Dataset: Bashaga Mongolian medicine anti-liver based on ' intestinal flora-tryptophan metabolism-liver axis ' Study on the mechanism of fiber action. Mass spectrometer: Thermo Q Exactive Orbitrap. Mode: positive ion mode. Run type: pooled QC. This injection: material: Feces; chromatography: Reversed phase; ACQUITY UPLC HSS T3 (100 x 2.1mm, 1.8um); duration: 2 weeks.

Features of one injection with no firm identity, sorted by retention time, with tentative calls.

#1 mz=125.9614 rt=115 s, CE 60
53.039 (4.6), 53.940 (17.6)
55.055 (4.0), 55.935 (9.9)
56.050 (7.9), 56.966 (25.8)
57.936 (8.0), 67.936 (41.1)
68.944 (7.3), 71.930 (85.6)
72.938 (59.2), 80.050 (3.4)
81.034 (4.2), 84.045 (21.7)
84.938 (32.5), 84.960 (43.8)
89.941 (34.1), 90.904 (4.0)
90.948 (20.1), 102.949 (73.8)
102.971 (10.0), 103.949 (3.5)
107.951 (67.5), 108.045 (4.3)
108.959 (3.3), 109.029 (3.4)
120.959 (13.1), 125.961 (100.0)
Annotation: Reads as inorganic or metal-containing ion. The spectrum may be mixed.

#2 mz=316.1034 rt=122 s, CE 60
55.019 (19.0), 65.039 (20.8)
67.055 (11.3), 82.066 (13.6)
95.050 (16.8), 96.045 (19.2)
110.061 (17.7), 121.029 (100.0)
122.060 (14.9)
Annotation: Composition C13H18NO8+; not identified further. A better scan would help confirm this.
Peak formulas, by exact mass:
- 55.019 = C3H3O+
- 65.039 = C5H5+
- 67.055 = C5H7+
- 82.066 = C5H8N+
- 95.050 = C6H7O+
- 96.045 = C5H6NO+
- 110.061 = C6H8NO+
- 121.029 = C7H5O2+
- 122.060 = C7H8NO+

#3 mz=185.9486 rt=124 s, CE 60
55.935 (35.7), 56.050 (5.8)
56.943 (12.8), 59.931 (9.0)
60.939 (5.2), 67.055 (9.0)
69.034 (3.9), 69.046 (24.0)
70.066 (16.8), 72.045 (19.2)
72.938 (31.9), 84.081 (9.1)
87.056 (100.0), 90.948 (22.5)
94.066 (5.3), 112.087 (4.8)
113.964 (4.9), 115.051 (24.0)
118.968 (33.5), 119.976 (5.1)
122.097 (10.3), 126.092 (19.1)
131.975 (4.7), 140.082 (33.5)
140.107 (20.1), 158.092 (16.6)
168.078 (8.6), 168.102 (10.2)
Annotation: Reads as inorganic or metal-containing ion. The spectrum may be mixed.

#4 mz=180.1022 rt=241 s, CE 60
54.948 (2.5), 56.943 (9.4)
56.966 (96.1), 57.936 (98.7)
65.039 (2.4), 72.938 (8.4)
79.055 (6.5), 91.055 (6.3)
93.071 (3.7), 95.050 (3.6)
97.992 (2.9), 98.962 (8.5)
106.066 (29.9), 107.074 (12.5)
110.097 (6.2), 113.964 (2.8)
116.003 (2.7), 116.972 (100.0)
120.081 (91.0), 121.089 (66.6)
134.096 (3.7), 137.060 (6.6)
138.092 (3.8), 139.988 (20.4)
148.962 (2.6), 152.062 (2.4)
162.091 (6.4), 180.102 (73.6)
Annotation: Composition C10H14NO2+; not identified further. Much of the strong signal is not assigned to this ion.

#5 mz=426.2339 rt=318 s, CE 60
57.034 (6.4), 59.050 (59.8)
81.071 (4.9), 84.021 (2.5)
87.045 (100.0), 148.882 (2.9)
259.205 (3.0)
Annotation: Best ion formula, uncertain: C18H36NO10+.
Peak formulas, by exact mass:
- 57.034 = C3H5O+
- 59.050 = C3H7O+
- 81.071 = C6H9+
- 87.045 = C4H7O2+

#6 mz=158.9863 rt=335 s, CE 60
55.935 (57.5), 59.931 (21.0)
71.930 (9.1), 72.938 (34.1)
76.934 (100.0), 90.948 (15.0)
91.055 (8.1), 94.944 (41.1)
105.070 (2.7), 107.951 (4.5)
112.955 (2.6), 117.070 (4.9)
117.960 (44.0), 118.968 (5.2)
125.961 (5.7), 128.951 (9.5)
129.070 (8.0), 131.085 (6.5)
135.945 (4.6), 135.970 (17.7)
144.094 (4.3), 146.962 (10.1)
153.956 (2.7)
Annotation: Reads as inorganic or metal-containing ion.

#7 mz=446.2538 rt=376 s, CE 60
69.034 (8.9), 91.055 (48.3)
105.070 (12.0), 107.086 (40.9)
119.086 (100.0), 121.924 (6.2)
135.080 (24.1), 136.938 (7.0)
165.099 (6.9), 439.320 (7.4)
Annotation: C25H36NO6+; most likely C25H32O6 as [M+NH4]+. No structure assigned.
Peak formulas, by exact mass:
- 69.034 = C4H5O+
- 91.055 = C7H7+
- 105.070 = C8H9+
- 107.086 = C8H11+
- 119.086 = C9H11+
- 135.080 = C9H11O+
Ranked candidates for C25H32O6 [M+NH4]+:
- Cc1ccc(C2OC(C(O)CO)C3OC(c4ccc(C)c(C)c4)OC(C)C3O2)cc1C (0.13)
- Cc1ccc(C2OC3COC(c4ccc(C(C)C)cc4)OC3C(C(O)CO)O2)cc1C (0.09)
- Cc1ccc(C2OCC3OC(c4ccc(C(C)C)cc4)OC(C(O)CO)C3O2)cc1C (0.05)
- not listed (0.73)

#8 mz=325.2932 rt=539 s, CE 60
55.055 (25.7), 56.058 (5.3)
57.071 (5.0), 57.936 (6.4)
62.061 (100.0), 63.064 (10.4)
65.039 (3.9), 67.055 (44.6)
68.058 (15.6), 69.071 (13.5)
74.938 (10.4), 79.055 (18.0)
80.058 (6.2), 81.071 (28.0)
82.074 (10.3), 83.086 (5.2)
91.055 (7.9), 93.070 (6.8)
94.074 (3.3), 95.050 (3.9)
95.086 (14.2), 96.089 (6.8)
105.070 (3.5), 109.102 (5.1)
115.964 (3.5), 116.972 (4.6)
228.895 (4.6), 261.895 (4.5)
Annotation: Tentatively the lipid NAE 18:2 (C20H37NO2, [M+H]+). The selected precursor is its M+1 isotope peak.

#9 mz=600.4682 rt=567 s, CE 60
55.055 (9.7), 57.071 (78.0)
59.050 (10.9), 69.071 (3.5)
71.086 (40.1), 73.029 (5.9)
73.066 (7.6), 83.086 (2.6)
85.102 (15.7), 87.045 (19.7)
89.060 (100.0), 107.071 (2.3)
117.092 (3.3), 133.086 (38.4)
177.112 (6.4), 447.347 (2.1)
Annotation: [M+NH4]+ of C30H62O10; probably Polidocanol, CCCCCCCCCCCCOCCOCCOCCOCCOCCOCCOCCOCCOCCO or a near isomer. Class: Organooxygen compounds.
Peak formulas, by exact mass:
- 55.055 = C4H7+
- 57.071 = C4H9+
- 59.050 = C3H7O+
- 71.086 = C5H11+
- 73.029 = C3H5O2+
- 73.066 = C4H9O+
- 85.102 = C6H13+
- 87.045 = C4H7O2+
- 89.060 = C4H9O2+
- 133.086 = C6H13O3+
Ranked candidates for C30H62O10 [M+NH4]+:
- Polidocanol, CCCCCCCCCCCCOCCOCCOCCOCCOCCOCCOCCOCCOCCO (0.88)
- not listed (0.12)

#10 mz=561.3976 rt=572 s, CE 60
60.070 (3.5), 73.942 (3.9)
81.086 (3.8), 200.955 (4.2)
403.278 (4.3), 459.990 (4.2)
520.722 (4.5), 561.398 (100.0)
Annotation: Composition C28H58NaO9+; not identified further. This ion alone may not settle the call.

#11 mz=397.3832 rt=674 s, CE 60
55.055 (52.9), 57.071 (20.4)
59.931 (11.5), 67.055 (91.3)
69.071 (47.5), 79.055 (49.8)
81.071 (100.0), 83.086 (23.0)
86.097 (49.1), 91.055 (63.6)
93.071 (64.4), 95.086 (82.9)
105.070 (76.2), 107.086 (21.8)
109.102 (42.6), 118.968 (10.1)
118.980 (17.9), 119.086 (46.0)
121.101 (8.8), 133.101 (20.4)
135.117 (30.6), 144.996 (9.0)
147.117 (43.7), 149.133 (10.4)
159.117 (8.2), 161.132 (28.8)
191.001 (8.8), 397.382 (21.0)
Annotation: Fragments with one fitting formula: 149.133 C11H17+, 119.086 C9H11+, 109.102 C8H13+, 107.086 C8H11+, 105.070 C8H9+, 95.086 C7H11+, 93.071 C7H9+, 91.055 C7H7+, 86.097 C5H12N+, 83.086 C6H11+, 81.071 C6H9+, 79.055 C6H7+, 69.071 C5H9+, 67.055 C5H7+. Possible markers: 91.055 (benzyl or tropylium), 86.097 (leucine or isoleucine immonium).

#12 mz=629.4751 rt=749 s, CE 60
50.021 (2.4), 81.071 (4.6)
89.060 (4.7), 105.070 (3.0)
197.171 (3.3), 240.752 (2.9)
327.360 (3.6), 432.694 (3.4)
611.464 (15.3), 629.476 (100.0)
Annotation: Fragments with one fitting formula: 89.060 C4H9O2+, 81.071 C6H9+. Possible markers: 89.060 (polyethylene glycol unit).
